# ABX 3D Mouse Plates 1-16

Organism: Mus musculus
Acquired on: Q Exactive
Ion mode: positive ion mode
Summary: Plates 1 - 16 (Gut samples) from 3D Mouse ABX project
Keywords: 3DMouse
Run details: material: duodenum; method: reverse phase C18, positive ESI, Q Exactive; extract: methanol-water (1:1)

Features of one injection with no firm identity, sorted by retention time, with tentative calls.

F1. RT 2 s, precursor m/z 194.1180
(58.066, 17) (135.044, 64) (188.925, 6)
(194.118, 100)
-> Tentatively (4-carboxyphenyl)methyl-trimethylazanium, C[N+](C)(C)Cc1ccc(C(=O)O)cc1 (C11H16NO2, [M]+).
Peak formulas, by exact mass: 194.118 precursor; 135.044 C8H7O2+ loss of C3H9N; 58.066 C3H8N+
Structure candidates for C11H16NO2 [M]+, most likely first: (4-carboxyphenyl)methyl-trimethylazanium, C[N+](C)(C)Cc1ccc(C(=O)O)cc1: 58%; (3-carboxyphenyl)methyl-trimethylazanium, C[N+](C)(C)Cc1cccc(C(=O)O)c1: 6%; not listed: 36%

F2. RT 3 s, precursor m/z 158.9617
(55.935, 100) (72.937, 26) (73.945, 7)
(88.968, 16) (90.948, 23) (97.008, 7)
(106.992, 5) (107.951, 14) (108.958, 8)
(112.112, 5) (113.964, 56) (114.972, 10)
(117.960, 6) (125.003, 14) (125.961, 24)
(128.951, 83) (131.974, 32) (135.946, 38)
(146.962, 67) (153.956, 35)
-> Reads as inorganic or metal-containing ion.

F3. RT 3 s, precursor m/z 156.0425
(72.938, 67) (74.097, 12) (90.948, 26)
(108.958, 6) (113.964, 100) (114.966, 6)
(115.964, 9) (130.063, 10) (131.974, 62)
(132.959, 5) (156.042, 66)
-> Reads as inorganic or metal-containing ion. A better scan would help confirm this.

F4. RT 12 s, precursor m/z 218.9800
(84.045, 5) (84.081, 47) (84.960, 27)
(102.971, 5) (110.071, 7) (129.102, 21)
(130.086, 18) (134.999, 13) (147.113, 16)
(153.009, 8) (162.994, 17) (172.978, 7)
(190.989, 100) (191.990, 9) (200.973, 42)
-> Reads as inorganic or metal-containing ion. A better scan would help confirm this.

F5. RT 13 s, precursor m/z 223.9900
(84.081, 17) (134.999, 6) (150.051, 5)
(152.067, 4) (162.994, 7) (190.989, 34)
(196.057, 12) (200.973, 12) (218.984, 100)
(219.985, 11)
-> Reads as metal adduct ion.

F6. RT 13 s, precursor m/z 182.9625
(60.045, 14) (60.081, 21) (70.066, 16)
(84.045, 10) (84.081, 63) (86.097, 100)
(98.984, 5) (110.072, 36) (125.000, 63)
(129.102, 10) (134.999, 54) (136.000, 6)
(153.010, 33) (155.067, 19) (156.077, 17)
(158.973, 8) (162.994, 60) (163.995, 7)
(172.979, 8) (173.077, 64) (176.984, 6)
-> Unknown.

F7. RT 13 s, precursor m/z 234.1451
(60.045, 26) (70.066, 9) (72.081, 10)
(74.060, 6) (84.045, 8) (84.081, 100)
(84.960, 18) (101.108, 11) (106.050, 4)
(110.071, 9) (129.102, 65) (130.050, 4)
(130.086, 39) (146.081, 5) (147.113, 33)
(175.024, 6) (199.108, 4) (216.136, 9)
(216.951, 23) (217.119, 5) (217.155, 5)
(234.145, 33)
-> [M+H]+ of C9H19N3O4; probably Seryl-lysine, NCCCCC(NC(=O)C(N)CO)C(=O)O or a near isomer. Likely class: Carboxylic acids and derivatives.
Peak formulas, by exact mass: 234.145 precursor; 217.119 C9H17N2O4+ loss of NH3; 199.108 C9H15N2O3+ loss of H2O + NH3; 147.113 C6H15N2O2+ loss of C3H5NO2; 146.081 C6H12NO3+ loss of C3H8N2O; 130.086 C6H12NO2+; 130.050 C5H8NO3+; 129.102 C6H13N2O+; 110.071 C5H8N3+; 106.050 C3H8NO3+; 101.108 C5H13N2+; 84.081 C5H10N+; 84.045 C4H6NO+; 74.060 C3H8NO+; 72.081 C4H10N+; 70.066 C4H8N+; 60.045 C2H6NO+
Structure candidates for C9H19N3O4 [M+H]+, most likely first: Seryl-lysine, NCCCCC(NC(=O)C(N)CO)C(=O)O: 75%; not listed: 25%

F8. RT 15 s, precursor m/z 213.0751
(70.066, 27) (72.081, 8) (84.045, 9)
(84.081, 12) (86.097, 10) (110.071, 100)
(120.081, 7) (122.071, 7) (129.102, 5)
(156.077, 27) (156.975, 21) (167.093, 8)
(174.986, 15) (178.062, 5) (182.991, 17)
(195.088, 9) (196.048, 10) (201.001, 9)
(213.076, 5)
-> Tentatively Arginine, NC(N)=NCCCC(N)C(=O)O or a related isomer (C6H14N4O2, [M+K]+). Likely class: Carboxylic acids and derivatives.
Peak formulas, by exact mass: 213.076 precursor; 196.048 C6H11KN3O2+ loss of NH3; 156.077 C6H10N3O2+ loss of H4KN; 129.102 C6H13N2O+ loss of HKN2O; 122.071 C6H8N3+ loss of H6KNO2; 110.071 C5H8N3+; 86.097 C5H12N+; 84.081 C5H10N+; 84.045 C4H6NO+; 72.081 C4H10N+; 70.066 C4H8N+
Structure candidates for C6H14N4O2 [M+K]+, most likely first: Arginine, NC(N)=NCCCC(N)C(=O)O: 33%; not listed: 67%
